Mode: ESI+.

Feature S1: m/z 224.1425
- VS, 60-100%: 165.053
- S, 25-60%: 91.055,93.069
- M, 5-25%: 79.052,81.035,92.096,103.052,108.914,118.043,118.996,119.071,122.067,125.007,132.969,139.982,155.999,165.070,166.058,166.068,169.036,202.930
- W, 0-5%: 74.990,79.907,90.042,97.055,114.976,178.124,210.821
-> Fragments with one fitting formula: 81.035 C5H5O+. Tentative formulas, best first: C11H18N3O2+ (55% of fragment height). It comes off at 0.4 min.

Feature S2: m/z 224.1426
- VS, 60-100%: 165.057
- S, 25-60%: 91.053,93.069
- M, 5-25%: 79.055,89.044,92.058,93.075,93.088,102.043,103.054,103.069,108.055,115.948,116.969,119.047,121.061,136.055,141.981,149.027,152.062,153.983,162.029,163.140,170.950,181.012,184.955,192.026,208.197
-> Fragments with one fitting formula: 79.055 C6H7+. Tentative formulas, best first: C16H18N+ (41% of fragment height). It comes off at 0.5 min.

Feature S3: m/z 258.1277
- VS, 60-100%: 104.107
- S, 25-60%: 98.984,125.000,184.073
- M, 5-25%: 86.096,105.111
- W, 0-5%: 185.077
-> Fragments with one fitting formula: 104.107 C5H14NO+, 86.096 C5H12N+. Possible markers: 104.107 (choline). It comes off at 0.7 min.

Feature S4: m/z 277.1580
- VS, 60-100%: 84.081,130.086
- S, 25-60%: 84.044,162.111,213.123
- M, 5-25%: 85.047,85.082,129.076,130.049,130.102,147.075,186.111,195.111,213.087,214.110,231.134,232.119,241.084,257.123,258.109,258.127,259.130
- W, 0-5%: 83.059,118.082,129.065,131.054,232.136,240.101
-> Tentative formulas, best first: C15H21N2O3+ (64% of fragment height). The first would be C15H20N2O3 as [M+H]+. Under C15H21N2O3+: peaks explained: 232.136 C14H18NO2+, 213.123 C10H17N2O3+, 195.111 C10H15N2O2+, 186.111 C9H16NO3+, 162.111 C7H16NO3+, 147.075 C5H11N2O3+, 130.086 C6H12NO2+, 130.049 C5H8NO3+, 129.065 C5H9N2O2+, 84.081 C5H10N+, 84.044 C4H6NO+, 83.059 C4H7N2+. It comes off at 0.8 min.

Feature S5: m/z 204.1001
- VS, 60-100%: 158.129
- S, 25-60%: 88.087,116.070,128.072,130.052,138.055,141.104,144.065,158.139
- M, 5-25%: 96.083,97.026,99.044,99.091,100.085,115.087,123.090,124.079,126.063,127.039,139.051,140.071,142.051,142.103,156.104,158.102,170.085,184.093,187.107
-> Neutral losses: HF to 184.093. Fragments with one fitting formula: 141.104 C7H13N2O+, 128.072 C6H10NO2+, 116.070 C5H10NO2+, 115.087 C5H11N2O+, 100.085 C4H10N3+, 99.091 C5H11N2+, 88.087 C3H10N3+. It comes off at 0.9 min.

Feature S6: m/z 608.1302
- VS, 60-100%: 204.087 [C8H14NO5+]
- S, 25-60%: 138.055 [C7H8NO2+],186.076 [C8H12NO4+]
- M, 5-25%: 97.029 [C5H5O2+],126.055 [C6H8NO2+],144.065 [C6H10NO3+],168.066 [C8H10NO3+],205.090,405.008
-> Best ion formula, uncertain: C18H32N3O16P2+. (p = 0.69). It comes off at 0.9 min.

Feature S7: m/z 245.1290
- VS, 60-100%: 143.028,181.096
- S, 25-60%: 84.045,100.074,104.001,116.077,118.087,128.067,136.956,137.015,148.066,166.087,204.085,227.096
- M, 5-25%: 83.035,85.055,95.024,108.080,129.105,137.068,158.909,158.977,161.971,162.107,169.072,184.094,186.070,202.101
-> Fragments with one fitting formula: 118.087 C5H12NO2+. It comes off at 1.1 min.

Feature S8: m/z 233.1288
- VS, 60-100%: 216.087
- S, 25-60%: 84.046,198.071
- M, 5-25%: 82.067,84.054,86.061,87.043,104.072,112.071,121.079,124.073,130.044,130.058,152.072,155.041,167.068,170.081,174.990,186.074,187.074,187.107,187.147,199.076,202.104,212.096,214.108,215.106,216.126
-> Fragments with one fitting formula: 104.072 C4H10NO2+, 87.043 C4H7O2+, 86.061 C4H8NO+, 84.046 C4H6NO+, 82.067 C5H8N+. Possible markers: 84.046 (glutamate or glutamine fragment). It comes off at 1.4 min.

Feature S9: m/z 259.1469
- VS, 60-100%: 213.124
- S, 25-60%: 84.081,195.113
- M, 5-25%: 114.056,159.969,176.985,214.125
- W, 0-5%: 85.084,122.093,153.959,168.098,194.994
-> Fragments with one fitting formula: 114.056 C5H8NO2+, 84.081 C5H10N+. Possible markers: 84.081 (lysine or pipecolate immonium). It comes off at 2.2 min.

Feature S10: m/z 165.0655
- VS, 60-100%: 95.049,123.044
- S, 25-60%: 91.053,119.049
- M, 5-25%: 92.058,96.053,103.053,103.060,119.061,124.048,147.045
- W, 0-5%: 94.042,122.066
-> Tentative formulas, best first: C8H9N2O2+ (71% of fragment height). The first would be C8H8N2O2 as [M+H]+. Under C8H9N2O2+: fragment formulas: 123.044 C7H7O2+, 119.061 C7H7N2+, 95.049 C6H7O+, 91.053 C7H7+. It comes off at 2.3 min.

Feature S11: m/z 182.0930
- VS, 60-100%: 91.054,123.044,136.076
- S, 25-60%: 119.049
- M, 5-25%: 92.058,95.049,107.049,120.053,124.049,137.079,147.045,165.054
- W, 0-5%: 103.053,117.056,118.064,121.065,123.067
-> Tentative formulas, best first: C8H12N3O2+ (89% of fragment height). It comes off at 2.3 min.

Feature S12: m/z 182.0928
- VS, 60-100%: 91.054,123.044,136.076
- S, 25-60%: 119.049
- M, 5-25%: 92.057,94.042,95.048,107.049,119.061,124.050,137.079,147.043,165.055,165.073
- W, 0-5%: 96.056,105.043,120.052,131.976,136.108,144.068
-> Tentative formulas, best first: C8H12N3O2+ (82% of fragment height). It comes off at 2.4 min.

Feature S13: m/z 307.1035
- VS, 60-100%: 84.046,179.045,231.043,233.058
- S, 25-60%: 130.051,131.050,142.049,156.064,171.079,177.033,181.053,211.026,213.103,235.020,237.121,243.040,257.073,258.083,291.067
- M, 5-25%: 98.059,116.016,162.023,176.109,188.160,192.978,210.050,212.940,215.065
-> Fragments with one fitting formula: 84.046 C4H6NO+. Possible markers: 84.046 (glutamate or glutamine fragment). It comes off at 3.1 min.

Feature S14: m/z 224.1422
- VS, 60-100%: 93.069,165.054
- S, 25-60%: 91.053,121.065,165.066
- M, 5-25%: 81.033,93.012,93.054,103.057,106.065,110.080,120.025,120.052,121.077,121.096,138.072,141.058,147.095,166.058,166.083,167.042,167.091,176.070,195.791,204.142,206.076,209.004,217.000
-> Neutral losses: C3H9N to 165.066. Fragments with one fitting formula: 121.096 C4H13N2O2+. It comes off at 3.4 min.

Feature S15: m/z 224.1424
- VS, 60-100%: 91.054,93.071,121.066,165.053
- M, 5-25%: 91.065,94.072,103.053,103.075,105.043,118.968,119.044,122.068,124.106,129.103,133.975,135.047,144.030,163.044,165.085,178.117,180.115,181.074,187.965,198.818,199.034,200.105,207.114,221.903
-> Tentative formulas, best first: C11H18N3O2+ (60% of fragment height). Under C11H18N3O2+: peaks explained: 207.114 C11H15N2O2+, 129.103 C6H13N2O+, 121.066 C8H9O+, 105.043 C6H5N2+, 103.075 C5H11O2+, 103.053 C8H7+, 93.071 C7H9+, 91.054 C7H7+. It comes off at 3.6 min.

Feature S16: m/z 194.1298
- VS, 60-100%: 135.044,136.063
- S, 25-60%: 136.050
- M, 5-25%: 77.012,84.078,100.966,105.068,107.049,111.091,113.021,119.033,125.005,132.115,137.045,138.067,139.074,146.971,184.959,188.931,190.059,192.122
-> Neutral losses: C4H8 to 138.067. Tentative formulas, best first: C10H16N3O+ (55% of fragment height). It comes off at 3.7 min.

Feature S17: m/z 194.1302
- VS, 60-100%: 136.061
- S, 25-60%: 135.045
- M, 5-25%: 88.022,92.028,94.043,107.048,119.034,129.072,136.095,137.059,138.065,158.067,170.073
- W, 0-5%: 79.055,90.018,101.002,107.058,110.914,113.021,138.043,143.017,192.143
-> Best ion formula, uncertain: C10H16N3O+. The call may need more than this one scan. Some main peaks are unassigned, so the spectrum may be mixed. It comes off at 3.8 min.

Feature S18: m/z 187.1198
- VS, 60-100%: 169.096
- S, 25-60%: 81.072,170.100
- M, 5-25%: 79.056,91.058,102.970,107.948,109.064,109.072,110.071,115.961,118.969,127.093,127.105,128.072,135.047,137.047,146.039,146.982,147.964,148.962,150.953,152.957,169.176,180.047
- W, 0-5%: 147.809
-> Unassigned. It comes off at 3.8 min.

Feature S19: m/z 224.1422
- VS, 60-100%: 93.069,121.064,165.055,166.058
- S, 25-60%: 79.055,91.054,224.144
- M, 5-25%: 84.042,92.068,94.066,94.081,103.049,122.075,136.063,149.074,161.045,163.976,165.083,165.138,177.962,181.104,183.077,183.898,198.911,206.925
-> Fragments with one fitting formula: 94.066 C6H8N+. It comes off at 3.9 min.
